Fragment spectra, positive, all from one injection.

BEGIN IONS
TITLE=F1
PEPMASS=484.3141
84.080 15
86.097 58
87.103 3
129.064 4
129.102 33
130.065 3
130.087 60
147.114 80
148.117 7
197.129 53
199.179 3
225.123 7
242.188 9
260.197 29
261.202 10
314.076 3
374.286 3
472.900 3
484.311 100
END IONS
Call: Small ions: 147.114 C6H15N2O2+, 130.087 C6H12NO2+, 86.097 C5H12N+. Often a marker: 86.097 (leucine or isoleucine immonium); isomers are possible. Retention 214 s.

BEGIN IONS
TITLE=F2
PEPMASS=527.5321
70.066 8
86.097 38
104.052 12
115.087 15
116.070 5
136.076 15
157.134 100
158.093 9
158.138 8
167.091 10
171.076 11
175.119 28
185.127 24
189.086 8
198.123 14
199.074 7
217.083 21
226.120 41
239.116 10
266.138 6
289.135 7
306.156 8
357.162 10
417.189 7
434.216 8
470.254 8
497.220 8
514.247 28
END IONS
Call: Small ions: 158.093 C6H12N3O2+, 157.134 C8H17N2O+, 115.087 C5H11N2O+, 86.097 C5H12N+, 70.066 C4H8N+. Often a marker: 86.097 (leucine or isoleucine immonium); isomers are possible. Retention 219 s.

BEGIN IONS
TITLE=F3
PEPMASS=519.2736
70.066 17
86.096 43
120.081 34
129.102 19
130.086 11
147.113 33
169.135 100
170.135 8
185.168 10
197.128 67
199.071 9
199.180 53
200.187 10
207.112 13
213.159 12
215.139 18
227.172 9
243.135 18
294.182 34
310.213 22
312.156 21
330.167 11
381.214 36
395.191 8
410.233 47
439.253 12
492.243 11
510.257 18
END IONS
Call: Small ions: 169.135 C9H17N2O+, 147.113 C6H15N2O2+, 120.081 C8H10N+, 86.096 C5H12N+. Often a marker: 120.081 (phenylalanine immonium), 86.096 (leucine or isoleucine immonium); isomers are possible. Retention 267 s.

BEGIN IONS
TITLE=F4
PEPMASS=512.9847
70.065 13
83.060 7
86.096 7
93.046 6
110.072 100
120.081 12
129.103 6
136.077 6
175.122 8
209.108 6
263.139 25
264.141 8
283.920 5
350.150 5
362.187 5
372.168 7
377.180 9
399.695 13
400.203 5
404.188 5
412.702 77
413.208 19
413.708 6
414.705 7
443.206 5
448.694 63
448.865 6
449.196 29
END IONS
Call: Small ions: 120.081 C8H10N+, 110.072 C5H8N3+, 93.046 C5H5N2+, 83.060 C4H7N2+, 70.065 C4H8N+. Often a marker: 110.072 (histidine immonium); isomers are possible. Retention 269 s.

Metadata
Organism or sample type: Homo sapiens
Mass spectrometer: maXis
Method: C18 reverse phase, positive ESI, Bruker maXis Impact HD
Clinical group: AIDS
Extract: ethanol-water (9:1)
Material: blood plasma
Project: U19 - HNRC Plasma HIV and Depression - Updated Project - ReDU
Keywords: HNRC, Plasma, HIV, Depression
